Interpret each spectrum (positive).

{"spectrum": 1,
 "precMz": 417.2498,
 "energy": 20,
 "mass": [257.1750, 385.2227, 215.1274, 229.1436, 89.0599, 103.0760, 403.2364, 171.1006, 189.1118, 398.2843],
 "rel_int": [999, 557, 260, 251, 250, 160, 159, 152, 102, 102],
 "label": ["C14H25O4+", "C20H33O7+ (loss of CH4O)", "C11H19O4+", "C12H21O4+", "C4H9O2+", "C5H11O2+", "C20H35O8+ (loss of CH2)", "C9H15O3+", "C9H17O4+", ""]}
Annotation: C21H37O8+; most likely C21H36O8 as [M+H]+. No structure assigned. This ion alone may not settle the call. Estimated probability 0.82. RT = 2.2 min

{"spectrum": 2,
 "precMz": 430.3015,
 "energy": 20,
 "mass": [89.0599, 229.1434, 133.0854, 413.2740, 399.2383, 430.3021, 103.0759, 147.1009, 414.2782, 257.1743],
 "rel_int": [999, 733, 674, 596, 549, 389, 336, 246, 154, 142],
 "label": ["C4H9O2+", "C12H21O4+", "C6H13O3+", "C19H41O9+ (loss of NH3)", "", "precursor", "C5H11O2+", "C7H15O3+", "", ""]}
Annotation: C19H44NO9+; most likely C19H40O9 as [M+NH4]+. No structure assigned. Class: Organooxygen compounds. Estimated probability 0.89. RT = 2.2 min

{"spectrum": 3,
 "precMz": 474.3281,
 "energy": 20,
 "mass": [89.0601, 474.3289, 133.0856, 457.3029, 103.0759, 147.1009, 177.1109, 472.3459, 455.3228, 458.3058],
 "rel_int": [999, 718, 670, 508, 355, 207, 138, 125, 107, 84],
 "label": ["C4H9O2+", "precursor", "C6H13O3+", "C21H45O10+ (loss of NH3)", "C5H11O2+", "C7H15O3+", "C8H17O4+", "", "", ""]}
Annotation: C21H48NO10+; most likely C21H44O10 as [M+NH4]+. No structure assigned. Estimated probability 0.88. RT = 2.2 min

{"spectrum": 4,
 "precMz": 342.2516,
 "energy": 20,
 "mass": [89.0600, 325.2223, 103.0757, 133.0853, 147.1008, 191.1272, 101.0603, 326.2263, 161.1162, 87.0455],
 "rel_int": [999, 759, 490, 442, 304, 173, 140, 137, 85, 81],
 "label": ["C4H9O2+", "C15H33O7+ (loss of NH3)", "C5H11O2+", "C6H13O3+", "C7H15O3+", "", "C5H9O2+", "", "C8H17O3+", "C4H7O2+"]}
Annotation: C15H36NO7+; most likely C15H32O7 as [M+NH4]+. No structure assigned. Class: Organooxygen compounds. A better scan would help confirm this. Estimated probability 0.82. RT = 2.2 min.
Chance of each structure for C15H32O7 [M+NH4]+: CCOCCOCCOCCOCCOCCOCCOC, p=0.09; COCCOCCCOCCOCCOCCOCCOC (in silico), p=0.07; none of these, p=0.84

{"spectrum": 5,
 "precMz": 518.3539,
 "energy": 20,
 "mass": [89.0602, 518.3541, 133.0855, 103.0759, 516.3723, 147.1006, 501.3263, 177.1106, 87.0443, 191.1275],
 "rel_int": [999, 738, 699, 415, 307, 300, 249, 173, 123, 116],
 "label": ["C4H9O2+", "precursor", "C6H13O3+", "C5H11O2+", "", "C7H15O3+", "C23H49O11+ (loss of NH3)", "C8H17O4+", "C4H7O2+", "C9H19O4+"]}
Annotation: Ion formula probably C23H52NO11+. This spectrum alone may not be enough to confirm it. Estimated probability 0.57. RT = 2.2 min.
Chance of each structure for C23H48O11 [M+NH4]+: CCOCCOCCOCCOCCOCCOCCOCCOCCOCCOCCOC, p=0.05; COCCOCCOCCOCCCOCCOCCOCCOCCOCCOCCOC (in silico), p=0.05; none of these, p=0.90

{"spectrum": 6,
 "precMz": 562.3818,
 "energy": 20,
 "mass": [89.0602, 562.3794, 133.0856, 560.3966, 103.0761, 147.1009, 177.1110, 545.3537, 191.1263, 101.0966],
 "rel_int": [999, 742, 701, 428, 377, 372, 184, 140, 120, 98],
 "label": ["C4H9O2+", "precursor", "C6H13O3+", "", "C5H11O2+", "C7H15O3+", "C8H17O4+", "C25H53O12+ (loss of NH3)", "C9H19O4+", "C6H13O+"]}
Annotation: C25H56NO12+; most likely C25H52O12 as [M+NH4]+. No structure assigned. A better scan would help confirm this. Estimated probability 0.92. RT = 2.2 min.
Chance of each structure for C25H52O12 [M+NH4]+: CC(C)OCCOCCOCCOCCOCCOCCOCCOCCOCCOCCOCCO, p=0.05; CCOCCOCCOCCOCCOCCOCCOCCOCCOCCOCCOCCOC, p=0.04; CC(COCCOCCOCCOCCOCCO)OCC(C)OCC(C)OCCOCCOCCO (in silico), p=0.04; none of these, p=0.87

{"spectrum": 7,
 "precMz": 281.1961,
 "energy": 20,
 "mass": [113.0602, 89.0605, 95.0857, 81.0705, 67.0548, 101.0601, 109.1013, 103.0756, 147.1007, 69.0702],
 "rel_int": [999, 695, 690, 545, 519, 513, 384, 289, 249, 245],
 "label": ["C6H9O2+", "C4H9O2+", "C7H11+", "C6H9+", "C5H7+", "C5H9O2+", "C8H13+", "C5H11O2+", "C7H15O3+", "C5H9+"]}
Annotation: Ion formula probably C13H29O6+. This ion alone may not settle the call. Estimated probability 0.82. RT = 2.3 min

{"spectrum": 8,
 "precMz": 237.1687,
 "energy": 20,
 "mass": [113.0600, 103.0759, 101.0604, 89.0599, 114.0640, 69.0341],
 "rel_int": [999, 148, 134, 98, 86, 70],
 "label": ["C6H9O2+", "C5H11O2+", "C5H9O2+", "C4H9O2+", "", "C4H5O+"]}
Annotation: Ion formula probably C11H25O5+. Estimated probability 0.53. RT = 2.3 min

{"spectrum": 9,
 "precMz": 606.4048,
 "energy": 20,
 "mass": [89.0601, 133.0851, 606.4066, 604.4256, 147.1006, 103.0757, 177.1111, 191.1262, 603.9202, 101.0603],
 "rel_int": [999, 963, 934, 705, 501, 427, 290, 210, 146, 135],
 "label": ["C4H9O2+", "C6H13O3+", "precursor", "", "C7H15O3+", "C5H11O2+", "C8H17O4+", "C9H19O4+", "", "C5H9O2+"]}
Annotation: Ion formula probably C27H60NO13+. This spectrum alone may not be enough to confirm it. Estimated probability 0.82. RT = 2.3 min

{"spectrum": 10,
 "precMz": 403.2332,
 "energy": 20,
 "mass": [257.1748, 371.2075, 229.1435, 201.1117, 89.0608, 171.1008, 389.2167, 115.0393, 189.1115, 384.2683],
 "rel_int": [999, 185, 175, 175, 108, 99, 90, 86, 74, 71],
 "label": ["C14H25O4+", "C19H31O7+ (loss of CH4O)", "C12H21O4+", "C10H17O4+", "C4H9O2+", "C9H15O3+", "C19H33O8+ (loss of CH2)", "C5H7O3+", "C9H17O4+", ""]}
Annotation: Ion formula probably C20H35O8+. Estimated probability 0.54. RT = 2.3 min.
Chance of each structure for C20H34O8 [M+H]+: CC(C)(COC(=O)CCCCCCCC(=O)O)COC(=O)CCCCC(=O)O (in silico), p=0.12; none of these, p=0.88

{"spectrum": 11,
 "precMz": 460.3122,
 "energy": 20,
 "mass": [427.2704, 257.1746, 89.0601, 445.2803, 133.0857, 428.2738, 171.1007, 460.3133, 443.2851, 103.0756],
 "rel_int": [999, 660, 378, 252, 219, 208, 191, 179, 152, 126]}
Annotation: Ion formula probably C20H46NO10+. Some main peaks are unassigned, so the spectrum may be mixed. RT = 2.3 min

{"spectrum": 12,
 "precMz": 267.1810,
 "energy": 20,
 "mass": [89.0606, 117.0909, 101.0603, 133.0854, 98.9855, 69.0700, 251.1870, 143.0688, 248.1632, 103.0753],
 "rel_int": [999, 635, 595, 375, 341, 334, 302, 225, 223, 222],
 "label": ["C4H9O2+", "C6H13O2+", "C5H9O2+", "C6H13O3+", "", "C5H9+", "", "C7H11O3+", "", "C5H11O2+"]}
Annotation: C12H27O6+; most likely C12H26O6 as [M+H]+. No structure assigned. Estimated probability 0.75. RT = 2.4 min

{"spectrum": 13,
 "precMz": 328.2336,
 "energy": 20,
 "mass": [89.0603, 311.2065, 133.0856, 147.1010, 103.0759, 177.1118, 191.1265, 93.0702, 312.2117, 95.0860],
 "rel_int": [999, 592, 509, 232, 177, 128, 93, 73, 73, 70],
 "label": ["C4H9O2+", "C14H31O7+ (loss of NH3)", "C6H13O3+", "C7H15O3+", "C5H11O2+", "C8H17O4+", "", "C7H9+", "", "C7H11+"]}
Annotation: C14H34NO7+; most likely C14H30O7 as [M+NH4]+. No structure assigned. This ion alone may not settle the call. Estimated probability 0.82. RT = 2.4 min

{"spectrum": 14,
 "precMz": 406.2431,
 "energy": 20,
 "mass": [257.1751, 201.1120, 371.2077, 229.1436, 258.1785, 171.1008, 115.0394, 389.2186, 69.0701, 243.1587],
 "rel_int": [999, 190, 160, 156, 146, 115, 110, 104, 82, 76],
 "label": ["C14H25O4+", "C10H17O4+", "C19H31O7+ (loss of H2O + NH3)", "C12H21O4+", "", "C9H15O3+", "C5H7O3+", "C19H33O8+ (loss of NH3)", "C5H9+", "C13H23O4+"]}
Annotation: Ion formula probably C19H36NO8+. Estimated probability 0.59. RT = 2.4 min.
Chance of each structure for C19H32O8 [M+NH4]+: CC(C)(COC(=O)CCCCCCCC(=O)O)COC(=O)CCCC(=O)O (in silico), p=0.20; none of these, p=0.80

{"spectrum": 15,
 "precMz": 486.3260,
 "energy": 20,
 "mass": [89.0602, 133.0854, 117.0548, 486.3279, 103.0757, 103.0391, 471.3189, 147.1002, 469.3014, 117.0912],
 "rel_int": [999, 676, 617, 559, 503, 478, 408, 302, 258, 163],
 "label": ["C4H9O2+", "C6H13O3+", "C5H9O3+", "precursor", "C5H11O2+", "C4H7O3+", "", "C7H15O3+", "C22H45O10+ (loss of NH3)", "C6H13O2+"]}
Annotation: Ion formula probably C22H48NO10+. This spectrum alone may not be enough to confirm it. Estimated probability 0.68. RT = 2.4 min

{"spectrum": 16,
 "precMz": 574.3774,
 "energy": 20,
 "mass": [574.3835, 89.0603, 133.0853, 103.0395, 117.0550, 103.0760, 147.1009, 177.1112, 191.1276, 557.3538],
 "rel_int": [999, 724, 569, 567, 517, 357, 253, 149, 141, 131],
 "label": ["precursor", "C4H9O2+", "C6H13O3+", "C4H7O3+", "C5H9O3+", "C5H11O2+", "C7H15O3+", "C8H17O4+", "C9H19O4+", "C26H53O12+ (loss of NH3)"]}
Annotation: C26H56NO12+; most likely C26H52O12 as [M+NH4]+. No structure assigned. A better scan would help confirm this. Estimated probability 0.81. RT = 2.4 min.
Chance of each structure for C26H52O12 [M+NH4]+: COCCOCCOCCOCCOCCOCCOCCOCCOCCOCCC(=O)OC(C)(C)C, p=0.06; CCOCCOCCOCCOCCOCCOCCOCCOCCOCCOCC(=O)OC(C)(C)C, p=0.04; CCCCOCCOCCOCCOCCOCCOCCOCCOCCOCCOCCC(=O)OC, p=0.03; none of these, p=0.87

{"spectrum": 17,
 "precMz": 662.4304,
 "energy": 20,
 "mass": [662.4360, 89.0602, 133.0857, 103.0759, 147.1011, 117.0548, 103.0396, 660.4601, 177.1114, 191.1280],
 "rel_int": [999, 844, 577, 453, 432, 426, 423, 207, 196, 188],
 "label": ["precursor", "C4H9O2+", "C6H13O3+", "C5H11O2+", "C7H15O3+", "C5H9O3+", "C4H7O3+", "", "C8H17O4+", "C9H19O4+"]}
Annotation: Ion formula probably C30H64NO14+. This spectrum alone may not be enough to confirm it. Estimated probability 0.58. RT = 2.4 min.
Chance of each structure for C30H60O14 [M+NH4]+: CCCCCC(=O)OCCOCCOCCOCCOCCOCCOCCOCCOCCOCCOCCOCCO, p=0.39; none of these, p=0.61

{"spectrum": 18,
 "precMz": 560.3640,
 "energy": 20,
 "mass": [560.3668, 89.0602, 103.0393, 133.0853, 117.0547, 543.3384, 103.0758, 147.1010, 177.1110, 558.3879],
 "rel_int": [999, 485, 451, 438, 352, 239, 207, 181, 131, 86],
 "label": ["precursor", "C4H9O2+", "C4H7O3+", "C6H13O3+", "C5H9O3+", "C25H51O12+ (loss of NH3)", "C5H11O2+", "C7H15O3+", "C8H17O4+", ""]}
Annotation: Ion formula probably C25H54NO12+. Estimated probability 0.69. RT = 2.5 min.
Chance of each structure for C25H50O12 [M+NH4]+: CCCCOCCOCCOCCOCCOCCOCCOCCOCCOCCOCC(=O)OC, p=0.19; COCCOCCOCCOCCOCCOCCOCCOCCOCCOCC(=O)OC(C)(C)C, p=0.18; none of these, p=0.63

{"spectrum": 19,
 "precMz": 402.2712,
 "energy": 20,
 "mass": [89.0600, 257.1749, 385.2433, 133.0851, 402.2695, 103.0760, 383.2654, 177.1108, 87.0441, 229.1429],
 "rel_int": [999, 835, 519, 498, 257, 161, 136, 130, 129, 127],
 "label": ["C4H9O2+", "C14H25O4+", "C17H37O9+ (loss of NH3)", "C6H13O3+", "precursor", "C5H11O2+", "", "C8H17O4+", "C4H7O2+", ""]}
Annotation: [M+NH4]+ of C17H36O9, probably COCCOCCOCCOCCOCCOCCOCCOCCO. A better scan would help confirm this. Estimated probability 0.70. RT = 2.5 min.
Chance of each structure for C17H36O9 [M+NH4]+: COCCOCCOCCOCCOCCOCCOCCOCCO, p=0.70; none of these, p=0.30

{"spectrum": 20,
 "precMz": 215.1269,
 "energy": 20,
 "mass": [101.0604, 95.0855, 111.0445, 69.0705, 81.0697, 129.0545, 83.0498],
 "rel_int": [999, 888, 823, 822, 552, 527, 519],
 "label": ["C5H9O2+", "C7H11+", "C6H7O2+", "C5H9+", "C6H9+", "C6H9O3+ (loss of C5H10O)", "C5H7O+"]}
Annotation: C11H19O4+; most likely C11H18O4 as [M+H]+. No structure assigned. Estimated probability 0.86. RT = 2.5 min.
Chance of each structure for C11H18O4 [M+H]+: 3,3-dimethyl-1,5-dioxacycloundecane-6,11-dione, CC1(C)COC(=O)CCCCC(=O)OC1, p=0.18; 1,7-dioxacyclotridecane-8,13-dione, O=C1CCCCC(=O)OCCCCCO1, p=0.15; none of these, p=0.67

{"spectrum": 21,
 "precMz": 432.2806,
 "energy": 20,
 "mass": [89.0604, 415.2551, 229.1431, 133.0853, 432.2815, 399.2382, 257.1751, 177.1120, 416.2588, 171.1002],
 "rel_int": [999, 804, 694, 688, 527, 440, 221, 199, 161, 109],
 "label": ["C4H9O2+", "C18H39O10+ (loss of NH3)", "C12H21O4+", "C6H13O3+", "precursor", "", "", "C8H17O4+", "", "C9H15O3+"]}
Annotation: [M+NH4]+ of C18H38O10, probably Nonaethylene glycol, OCCOCCOCCOCCOCCOCCOCCOCCOCCO. Estimated probability 0.77. RT = 2.6 min.
Chance of each structure for C18H38O10 [M+NH4]+: Nonaethylene glycol, OCCOCCOCCOCCOCCOCCOCCOCCOCCO, p=0.77; none of these, p=0.23

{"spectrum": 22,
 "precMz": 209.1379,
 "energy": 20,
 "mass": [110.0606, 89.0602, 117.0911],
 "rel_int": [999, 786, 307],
 "label": ["", "C4H9O2+", "C6H13O2+ (loss of C3H8O3)"]}
Annotation: Composition C9H21O5+; not identified further. A better scan would help confirm this. Estimated probability 0.97. RT = 2.6 min.
Chance of each structure for C9H20O5 [M+H]+: COCCOCCOCCOCCO, p=0.10; none of these, p=0.90

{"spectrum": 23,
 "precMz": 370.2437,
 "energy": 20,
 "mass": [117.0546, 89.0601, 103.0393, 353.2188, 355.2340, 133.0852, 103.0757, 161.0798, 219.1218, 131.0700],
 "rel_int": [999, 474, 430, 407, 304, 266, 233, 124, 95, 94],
 "label": ["C5H9O3+", "C4H9O2+", "C4H7O3+", "C16H33O8+ (loss of NH3)", "", "C6H13O3+", "C5H11O2+", "C7H13O4+", "", "C6H11O3+"]}
Annotation: C16H36NO8+; most likely C16H32O8 as [M+NH4]+. No structure assigned. A better scan would help confirm this. Estimated probability 0.90. RT = 2.6 min

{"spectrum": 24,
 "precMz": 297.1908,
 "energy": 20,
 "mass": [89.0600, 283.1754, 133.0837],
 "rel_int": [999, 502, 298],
 "label": ["C4H9O2+", "C12H27O7+ (loss of CH2)", ""]}
Annotation: [M+H]+ of C13H28O7; best candidate, uncertain: hexaethylene glycol monomethyl ether, COCCOCCOCCOCCOCCOCCO. A better scan would help confirm this. Estimated probability 0.59. RT = 2.6 min.
Chance of each structure for C13H28O7 [M+H]+: hexaethylene glycol monomethyl ether, COCCOCCOCCOCCOCCOCCO, p=0.59; none of these, p=0.41

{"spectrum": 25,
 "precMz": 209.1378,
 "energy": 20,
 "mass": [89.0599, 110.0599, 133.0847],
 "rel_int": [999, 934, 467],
 "label": ["C4H9O2+", "", "C6H13O3+ (loss of C3H8O2)"]}
Annotation: Composition C9H21O5+; not identified further. A better scan would help confirm this. Estimated probability 0.97. RT = 2.6 min.
Chance of each structure for C9H20O5 [M+H]+: COCCOCCOCCOCCO, p=0.10; none of these, p=0.90

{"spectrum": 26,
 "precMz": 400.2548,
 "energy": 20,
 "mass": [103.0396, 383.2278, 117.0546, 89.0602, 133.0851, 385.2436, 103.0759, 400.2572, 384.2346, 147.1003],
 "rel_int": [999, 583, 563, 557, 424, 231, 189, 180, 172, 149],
 "label": ["C4H7O3+", "C17H35O9+ (loss of NH3)", "C5H9O3+", "C4H9O2+", "C6H13O3+", "", "C5H11O2+", "precursor", "", "C7H15O3+"]}
Annotation: Ion formula probably C17H38NO9+. Estimated probability 0.63. RT = 2.6 min.
Chance of each structure for C17H34O9 [M+NH4]+: CCOCCOCCOCCOCCOCCOCCOCC(=O)OC, p=0.18; CCOC(=O)COCCOCCOCCOCCOCCOCCOC, p=0.06; none of these, p=0.76

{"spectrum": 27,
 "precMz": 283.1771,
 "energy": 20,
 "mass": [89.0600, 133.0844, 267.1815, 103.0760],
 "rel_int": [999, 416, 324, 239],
 "label": ["C4H9O2+", "C6H13O3+", "", "C5H11O2+"]}
Annotation: [M+H]+ of C12H26O7, probably Hexaethylene glycol, OCCOCCOCCOCCOCCOCCO. Estimated probability 0.74. RT = 2.7 min.
Chance of each structure for C12H26O7 [M+H]+: Hexaethylene glycol, OCCOCCOCCOCCOCCOCCO, p=0.74; COCCOCCOCCOCCOCCOCO, p=0.12; none of these, p=0.14

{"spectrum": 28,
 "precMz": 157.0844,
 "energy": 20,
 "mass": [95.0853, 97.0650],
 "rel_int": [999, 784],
 "label": ["C7H11+ (loss of CH2O3)", "C6H9O+ (loss of C2H4O2)"]}
Annotation: Composition C8H13O3+; not identified further. This ion alone may not settle the call. Estimated probability 0.95. RT = 2.7 min

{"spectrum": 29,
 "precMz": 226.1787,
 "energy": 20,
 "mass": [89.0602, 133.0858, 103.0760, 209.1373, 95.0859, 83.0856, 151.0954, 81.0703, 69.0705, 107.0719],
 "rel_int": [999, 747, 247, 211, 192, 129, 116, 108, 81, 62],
 "label": ["", "", "C5H11O2+", "", "C7H11+", "C6H11+", "", "C6H9+", "C5H9+", ""]}
Annotation: Ion formula probably C13H24NO2+. Estimated probability 0.69. RT = 2.7 min

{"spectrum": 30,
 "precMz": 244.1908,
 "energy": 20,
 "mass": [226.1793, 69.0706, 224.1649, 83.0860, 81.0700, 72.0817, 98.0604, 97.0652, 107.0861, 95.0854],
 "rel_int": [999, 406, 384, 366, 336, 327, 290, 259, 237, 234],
 "label": ["C13H24NO2+ (loss of H2O)", "C5H9+", "", "C6H11+", "C6H9+", "C4H10N+", "C5H8NO+", "C6H9O+", "C8H11+", "C7H11+"]}
Annotation: C13H26NO3+; most likely C13H25NO3 as [M+H]+. No structure assigned. Estimated probability 0.82. RT = 2.7 min

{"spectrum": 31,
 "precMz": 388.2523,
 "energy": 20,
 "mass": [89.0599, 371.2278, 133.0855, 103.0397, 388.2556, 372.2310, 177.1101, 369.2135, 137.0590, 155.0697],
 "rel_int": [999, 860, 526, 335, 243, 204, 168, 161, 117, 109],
 "label": ["C4H9O2+", "C16H35O9+ (loss of NH3)", "C6H13O3+", "C4H7O3+", "precursor", "", "C8H17O4+", "", "C8H9O2+", "C8H11O3+"]}
Annotation: [M+NH4]+ of C16H34O9, probably Octaethylene glycol, OCCOCCOCCOCCOCCOCCOCCOCCO. Estimated probability 0.84. RT = 2.7 min.
Chance of each structure for C16H34O9 [M+NH4]+: Octaethylene glycol, OCCOCCOCCOCCOCCOCCOCCOCCO, p=0.84; none of these, p=0.16

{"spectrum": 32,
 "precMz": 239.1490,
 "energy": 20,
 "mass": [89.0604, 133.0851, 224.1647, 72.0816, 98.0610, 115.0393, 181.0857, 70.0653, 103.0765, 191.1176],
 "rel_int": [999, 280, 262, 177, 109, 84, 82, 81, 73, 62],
 "label": ["C4H9O2+", "C6H13O3+", "", "", "", "C5H7O3+", "", "", "C5H11O2+", ""]}
Annotation: [M+H]+ of C10H22O6; a weak lead is pentaethylene glycol, OCCOCCOCCOCCOCCO or something close to it. Estimated probability 0.52. RT = 2.8 min.
Chance of each structure for C10H22O6 [M+H]+: pentaethylene glycol, OCCOCCOCCOCCOCCO, p=0.44; none of these, p=0.56

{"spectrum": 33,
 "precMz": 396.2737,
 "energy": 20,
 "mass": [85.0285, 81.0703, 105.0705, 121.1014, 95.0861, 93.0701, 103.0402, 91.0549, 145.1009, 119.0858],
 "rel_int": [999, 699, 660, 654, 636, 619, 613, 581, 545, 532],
 "label": ["C4H5O2+", "C6H9+", "C8H9+", "C9H13+", "C7H11+", "C7H9+", "C4H7O3+", "C7H7+", "C11H13+", "C9H11+"]}
Annotation: C22H38NO5+; most likely C22H34O5 as [M+NH4]+. No structure assigned. Estimated probability 0.82. RT = 2.8 min

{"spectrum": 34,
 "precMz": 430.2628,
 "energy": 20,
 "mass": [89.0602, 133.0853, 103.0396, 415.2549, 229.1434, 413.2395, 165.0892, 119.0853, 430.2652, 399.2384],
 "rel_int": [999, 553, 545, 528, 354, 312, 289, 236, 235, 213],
 "label": ["C4H9O2+", "C6H13O3+", "C4H7O3+", "", "C12H21O4+", "C18H37O10+ (loss of NH3)", "C10H13O2+", "C9H11+", "precursor", ""]}
Annotation: Ion formula probably C18H40NO10+. This spectrum alone may not be enough to confirm it. Estimated probability 0.64. RT = 2.8 min

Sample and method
Organism: Homo sapiens
Mass spectrometer: Bruker Impact II QqTOF
This injection: method: HILIC; SeQuant ZIC-pHILIC Column; Bruker Impact II QqTOF; material: serum; clinical group: compensated NAFLD-related cirrhosis; chromatography: HILIC; SeQuant ZIC-pHILIC Column
Title: Cirrhosis-related metabolomics study
Accession: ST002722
